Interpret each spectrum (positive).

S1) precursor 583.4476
very strong [above 50% of base peak] | 292.2274 [C18H30NO2+]
medium [5-20%] | 248.2370 [C17H30N+]	215.1393 [C10H19N2O3+]	137.0232 [C7H5O3+]	120.0808 [C8H10N+]	110.0715	86.0963 [C5H12N+]	84.0807 [C5H10N+]
ID: Ion formula probably C36H59N2O4+. Estimated probability 0.88. Retention 420 s.

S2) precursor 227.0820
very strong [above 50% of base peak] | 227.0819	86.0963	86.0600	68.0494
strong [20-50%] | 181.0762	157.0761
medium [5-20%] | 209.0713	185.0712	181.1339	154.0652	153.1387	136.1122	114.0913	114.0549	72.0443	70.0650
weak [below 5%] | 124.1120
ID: Composition C13H11N2O2+; not identified further. A better scan would help confirm this. Retention 420 s.

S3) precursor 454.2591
very strong [above 50% of base peak] | 297.1852 [C20H25O2+]	164.1071 [C10H14NO+]	154.0862 [C8H12NO2+]	128.1069 [C7H14NO+]	98.0600 [C5H8NO+]
strong [20-50%] | 394.2378 [C25H32NO3+ (loss of C2H4O2)]	314.2116 [C20H28NO2+]	279.1747 [C20H23O+]	253.1588 [C18H21O+]	239.1433 [C17H19O+]	208.1330 [C12H18NO2+]	195.1169 [C15H15+]	192.1019 [C11H14NO2+]	185.0962 [C13H13O+]	162.0914 [C10H12NO+]	110.0964 [C7H12N+]	109.0648 [C7H9O+]	99.0440 [C5H7O2+]
ID: Tentatively C=C1CC2(CO2)C(O)C(C=CC(C)=CCC2OC(C)C(NC(=O)C=CC(C)OC(C)=O)CC2C)O1 or a related isomer (C27H39NO7, [M+H-2H2O]+). Estimated probability 0.50. Retention 439 s.
Ranked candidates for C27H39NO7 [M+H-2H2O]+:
  C=C1CC2(CO2)C(O)C(C=CC(C)=CCC2OC(C)C(NC(=O)C=CC(C)OC(C)=O)CC2C)O1: 0.32
  something else: 0.68

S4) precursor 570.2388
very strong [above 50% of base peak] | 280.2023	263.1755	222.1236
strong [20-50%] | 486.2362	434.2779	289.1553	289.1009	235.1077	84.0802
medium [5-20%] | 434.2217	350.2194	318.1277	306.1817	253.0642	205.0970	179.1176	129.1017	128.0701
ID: Fragments with one fitting formula: 84.0802 C5H10N+. Often a marker: 84.0802 (lysine or pipecolate immonium); isomers are possible. Retention 424 s.

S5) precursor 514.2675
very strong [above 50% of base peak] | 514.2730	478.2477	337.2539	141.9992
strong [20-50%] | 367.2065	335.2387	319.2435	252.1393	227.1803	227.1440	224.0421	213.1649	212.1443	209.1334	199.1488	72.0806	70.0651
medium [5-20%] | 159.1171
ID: Fragments with one fitting formula: 159.1171 C12H15+, 72.0806 C4H10N+, 70.0651 C4H8N+. Often a marker: 70.0651 (proline immonium); isomers are possible. Retention 436 s.

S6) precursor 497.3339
very strong [above 50% of base peak] | 229.1550 [C11H21N2O3+]	70.0651 [C4H8N+]
strong [20-50%] | 286.1768 [C13H24N3O4+]	269.1866 [C14H25N2O3+]	241.1913 [C13H25N2O2+]	197.1649 [C11H21N2O+]	72.0807 [C4H10N+]
medium [5-20%] | 396.2863 [C21H38N3O4+]	337.2533	225.1605 [C12H21N2O2+]	184.1697 [C11H22NO+]	168.1384 [C10H18NO+]	155.0818 [C7H11N2O2+]	127.0866 [C6H11N2O+]	126.0218	86.0964 [C5H12N+]	86.0601 [C4H8NO+]	84.0806 [C5H10N+]
ID: Likely formula C25H44N4O6 ([M+H]+, ion C25H45N4O6+). Class: Carboxylic acids and derivatives. Estimated probability 0.82. Retention 407 s.

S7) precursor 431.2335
very strong [above 50% of base peak] | 69.0334 [C4H5O+]
strong [20-50%] | 431.2362 [C27H31N2O3+ precursor]
medium [5-20%] | 413.2906	338.2575	320.2466	267.1866 [C18H23N2+]	266.1784	250.1601 [C18H20N+]	237.1396 [C16H17N2+]	223.1238 [C15H15N2+]	158.0810 [C7H12NO3+]	130.0652 [C9H8N+]	123.0441 [C7H7O2+]	87.0440 [C4H7O2+]	86.0963 [C5H12N+]	76.0392 [C2H6NO2+]	72.0807 [C4H10N+]
weak [below 5%] | 295.1459
ID: Ion formula probably C27H31N2O3+. Another ion of the same compound would help confirm this. Estimated probability 0.65. Retention 414 s.

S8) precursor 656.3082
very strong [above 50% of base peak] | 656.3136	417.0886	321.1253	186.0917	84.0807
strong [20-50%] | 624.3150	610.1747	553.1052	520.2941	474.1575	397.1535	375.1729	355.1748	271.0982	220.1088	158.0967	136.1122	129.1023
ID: Fragments with one fitting formula: 158.0967 C11H12N+, 136.1122 C9H14N+, 129.1023 C6H13N2O+, 84.0807 C5H10N+. Often a marker: 84.0807 (lysine or pipecolate immonium); isomers are possible. Retention 426 s.

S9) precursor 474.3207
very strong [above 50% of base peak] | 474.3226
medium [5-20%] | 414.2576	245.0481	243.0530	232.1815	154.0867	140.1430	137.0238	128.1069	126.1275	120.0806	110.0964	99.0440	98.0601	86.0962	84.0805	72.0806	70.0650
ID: Fragments with one fitting formula: 154.0867 C8H12NO2+, 140.1430 C9H18N+, 128.1069 C7H14NO+, 126.1275 C8H16N+, 120.0806 C8H10N+, 110.0964 C7H12N+, 99.0440 C5H7O2+, 98.0601 C5H8NO+, 86.0962 C5H12N+, 84.0805 C5H10N+, 72.0806 C4H10N+, 70.0650 C4H8N+. Often a marker: 120.0806 (phenylalanine immonium), 86.0962 (leucine or isoleucine immonium), 84.0805 (lysine or pipecolate immonium); isomers are possible. Retention 437 s.

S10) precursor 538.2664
very strong [above 50% of base peak] | 72.0807 [C4H10N+]
strong [20-50%] | 402.2502 [C21H32N5O3+]	286.1555 [C16H20N3O2+]	257.1287 [C15H17N2O2+]	203.0816 [C11H11N2O2+]
medium [5-20%] | 538.2652 [C28H36N5O6+ precursor]	248.1761 [C14H22N3O+]	231.1494 [C14H19N2O+]	84.0807 [C5H10N+]
weak [below 5%] | 521.2385 [C28H33N4O6+ (loss of NH3)]
ID: Likely formula C28H35N5O6 ([M+H]+, ion C28H36N5O6+). Estimated probability 0.75. Retention 426 s.

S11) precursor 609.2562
very strong [above 50% of base peak] | 225.1234 [C11H17N2O3+]	84.0807 [C5H10N+]
strong [20-50%] | 220.0970 [C12H14NO3+]	208.0969 [C11H14NO3+]
medium [5-20%] | 385.1396 [C20H21N2O6+]	137.0234 [C7H5O3+]
weak [below 5%] | 489.2326 [C24H33N4O7+]	353.2180
ID: Likely formula C31H36N4O9 ([M+H]+, ion C31H37N4O9+). Estimated probability 0.76. Retention 434 s.
Ranked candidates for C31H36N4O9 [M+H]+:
  O=C(NCCCCC(NC(=O)c1cccc(O)c1O)C(=O)NCCCCNC(=O)c1cccc(O)c1O)c1ccccc1O (in silico): 0.09
  O=C(NC(CCCCNC(=O)c1cccc(O)c1O)C(=O)NCCCCNC(=O)c1cccc(O)c1O)c1cccc(O)c1 (in silico): 0.08
  something else: 0.83

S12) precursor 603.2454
very strong [above 50% of base peak] | 467.2288 [C25H31N4O5+]	313.1545 [C18H21N2O3+]	84.0802 [C5H10N+]
strong [20-50%] | 422.2078 [C24H28N3O4+]	339.1339 [C19H19N2O4+]	321.1230 [C19H17N2O3+]	296.1279 [C18H18NO3+]	129.1016 [C6H13N2O+]
medium [5-20%] | 603.2468 [C32H35N4O8+ precursor]	585.2372	351.1338 [C20H19N2O4+]	322.1071 [C19H16NO4+]	295.1442 [C18H19N2O2+]	294.1125 [C18H16NO3+]	292.0963 [C18H14NO3+]	278.1175 [C18H16NO2+]	137.0226 [C7H5O3+]	128.0699 [C6H10NO2+]
ID: Likely formula C32H34N4O8 ([M+H]+, ion C32H35N4O8+). Estimated probability 0.76. Retention 414 s.

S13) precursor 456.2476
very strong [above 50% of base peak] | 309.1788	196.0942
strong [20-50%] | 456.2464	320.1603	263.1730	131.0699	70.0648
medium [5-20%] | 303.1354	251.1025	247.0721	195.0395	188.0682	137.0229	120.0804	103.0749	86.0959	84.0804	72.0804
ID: Fragments with one fitting formula: 120.0804 C8H10N+, 86.0959 C5H12N+, 84.0804 C5H10N+, 72.0804 C4H10N+, 70.0648 C4H8N+. Often a marker: 70.0648 (proline immonium); isomers are possible. Retention 422 s.

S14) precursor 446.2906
very strong [above 50% of base peak] | 335.2369 [C24H31O+]
strong [20-50%] | 317.2267 [C24H29+]	253.1589 [C18H21O+]	235.1485 [C18H19+]	227.1432 [C16H19O+]	209.1327 [C16H17+]
medium [5-20%] | 428.2796 [C26H38NO4+ (loss of H2O)]	410.2693 [C26H36NO3+ (loss of 2 H2O)]	353.2475 [C24H33O2+ (loss of C2H7NO3)]	328.1909 [C20H26NO3+]	225.1641 [C17H21+]	223.1485 [C17H19+]	211.1485 [C16H19+]	199.1482 [C15H19+]	183.1170 [C14H15+]	158.0813 [C7H12NO3+]	157.1013 [C12H13+]	76.0393 [C2H6NO2+]
ID: Tentatively 7-oxo-glycodeoxycholate, CC(CCC(=O)NCC(=O)O)C1CCC2C3C(=O)CC4CC(O)CCC4(C)C3CC(O)C12C or a related isomer (C26H41NO6, [M+H-H2O]+). Class: Steroids and steroid derivatives. Estimated probability 0.52. Retention 438 s.
Ranked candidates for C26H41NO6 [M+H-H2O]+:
  7-oxo-glycodeoxycholate, CC(CCC(=O)NCC(=O)O)C1CCC2C3C(=O)CC4CC(O)CCC4(C)C3CC(O)C12C: 0.43
  something else: 0.57

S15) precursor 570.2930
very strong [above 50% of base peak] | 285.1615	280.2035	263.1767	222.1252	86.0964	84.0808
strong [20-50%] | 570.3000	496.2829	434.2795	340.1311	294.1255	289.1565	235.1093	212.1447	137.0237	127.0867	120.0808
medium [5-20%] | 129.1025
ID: Fragments with one fitting formula: 129.1025 C6H13N2O+, 127.0867 C6H11N2O+, 120.0808 C8H10N+, 86.0964 C5H12N+, 84.0808 C5H10N+. Often a marker: 120.0808 (phenylalanine immonium), 86.0964 (leucine or isoleucine immonium), 84.0808 (lysine or pipecolate immonium); isomers are possible. Retention 426 s.

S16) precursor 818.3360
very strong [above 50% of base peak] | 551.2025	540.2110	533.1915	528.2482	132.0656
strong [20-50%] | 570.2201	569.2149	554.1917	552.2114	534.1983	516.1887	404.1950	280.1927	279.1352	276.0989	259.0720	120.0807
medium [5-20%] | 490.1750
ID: Fragments with one fitting formula: 132.0656 C5H10NO3+, 120.0807 C8H10N+. Often a marker: 120.0807 (phenylalanine immonium); isomers are possible. Retention 410 s.

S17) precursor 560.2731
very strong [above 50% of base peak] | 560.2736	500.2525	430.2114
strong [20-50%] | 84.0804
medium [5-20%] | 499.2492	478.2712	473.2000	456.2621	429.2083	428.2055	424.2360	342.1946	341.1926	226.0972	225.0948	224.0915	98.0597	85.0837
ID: Neutral losses: C2H4O2 to 500.2525. Fragments with one fitting formula: 84.0804 C5H10N+. Often a marker: 84.0804 (lysine or pipecolate immonium); isomers are possible. Retention 429 s.

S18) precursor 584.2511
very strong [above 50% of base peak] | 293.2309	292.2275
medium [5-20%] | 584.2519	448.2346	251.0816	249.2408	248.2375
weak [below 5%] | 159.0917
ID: Ion formula probably C32H34N5O6+. Another ion of the same compound would help confirm this. Retention 419 s.

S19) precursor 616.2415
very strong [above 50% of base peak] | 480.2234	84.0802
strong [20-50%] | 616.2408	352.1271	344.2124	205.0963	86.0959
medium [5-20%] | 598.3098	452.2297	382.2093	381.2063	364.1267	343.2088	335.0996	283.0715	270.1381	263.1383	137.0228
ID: Fragments with one fitting formula: 86.0959 C5H12N+, 84.0802 C5H10N+. Often a marker: 86.0959 (leucine or isoleucine immonium), 84.0802 (lysine or pipecolate immonium); isomers are possible. Retention 413 s.

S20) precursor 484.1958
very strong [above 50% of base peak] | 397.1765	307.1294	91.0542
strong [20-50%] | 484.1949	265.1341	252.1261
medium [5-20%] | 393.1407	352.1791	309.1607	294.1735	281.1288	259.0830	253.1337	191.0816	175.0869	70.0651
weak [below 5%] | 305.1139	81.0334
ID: Fragments with one fitting formula: 91.0542 C7H7+, 70.0651 C4H8N+. Often a marker: 91.0542 (benzyl or tropylium); isomers are possible. Retention 406 s.

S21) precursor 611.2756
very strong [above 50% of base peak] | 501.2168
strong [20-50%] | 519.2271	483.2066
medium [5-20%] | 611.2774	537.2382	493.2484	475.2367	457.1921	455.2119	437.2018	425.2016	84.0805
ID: Fragments with one fitting formula: 84.0805 C5H10N+. Tentative formulas, best first: C28H43N4O9S+ 0.18. Retention 442 s.

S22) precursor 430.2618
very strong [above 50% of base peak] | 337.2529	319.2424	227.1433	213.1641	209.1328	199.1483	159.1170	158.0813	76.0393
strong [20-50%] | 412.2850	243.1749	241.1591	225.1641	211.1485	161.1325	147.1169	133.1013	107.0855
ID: Fragments with one fitting formula: 161.1325 C12H17+, 159.1170 C12H15+, 158.0813 C7H12NO3+, 147.1169 C11H15+, 133.1013 C10H13+, 107.0855 C8H11+, 76.0393 C2H6NO2+. Retention 443 s.

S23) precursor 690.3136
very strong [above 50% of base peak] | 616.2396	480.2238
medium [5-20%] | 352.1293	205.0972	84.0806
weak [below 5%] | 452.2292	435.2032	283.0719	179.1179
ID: Fragments with one fitting formula: 84.0806 C5H10N+. Retention 412 s.

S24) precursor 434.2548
very strong [above 50% of base peak] | 434.2536 [C24H36NO6+ precursor]	159.1170 [C12H15+]	154.0864 [C8H12NO2+]	145.1012 [C11H13+]	98.0599 [C5H8NO+]	86.0963 [C5H12N+]
strong [20-50%] | 337.1743	199.1484 [C15H19+]	185.1325 [C14H17+]	180.1386 [C11H18NO+]	157.1013 [C12H13+]	147.1168 [C11H15+]	131.0857 [C10H11+]	119.0856 [C9H11+]	110.0963 [C7H12N+]	105.0698 [C8H9+]	93.0697 [C7H9+]	81.0697 [C6H9+]
ID: Ion formula probably C24H36NO6+. A better scan would help confirm this. Estimated probability 0.72. Retention 409 s.

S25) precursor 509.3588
very strong [above 50% of base peak] | 394.2744 [C26H36NO2+]	337.2523	101.0707 [C4H9N2O+]	70.0649 [C4H8N+]
strong [20-50%] | 455.3253 [C28H43N2O3+ (loss of 3 H2O)]	437.3163 [C28H41N2O2+ (loss of H8O4)]	412.2843 [C26H38NO3+ (loss of C2H11NO3)]	319.2419	212.1102	119.0813 [C4H11N2O2+]	72.0806 [C4H10N+]
medium [5-20%] | 366.2788 [C25H36NO+]	295.2419	293.2265	240.1051	192.1015 [C11H14NO2+]	114.0548 [C5H8NO2+]	86.0963 [C5H12N+]
ID: Likely formula C28H48N2O6 ([M+H]+, ion C28H49N2O6+). Class: Steroids and steroid derivatives. Estimated probability 0.93. Retention 421 s.
Ranked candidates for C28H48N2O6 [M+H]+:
  CC(CCC(=O)NCC(=O)NCCO)C1CCC2C3C(O)CC4CC(O)CCC4(C)C3CC(O)C12C (in silico): 0.18
  something else: 0.82

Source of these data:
Organism or sample type: Burkholderia
Instrument: Orbitrap ID-X
Study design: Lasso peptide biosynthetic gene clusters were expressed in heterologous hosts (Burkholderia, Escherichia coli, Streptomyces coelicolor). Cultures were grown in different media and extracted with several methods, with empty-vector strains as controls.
Sample: medium: 2S4G; extract: butanol; method: Orbitrap ID-X LC-MS/MS
Project: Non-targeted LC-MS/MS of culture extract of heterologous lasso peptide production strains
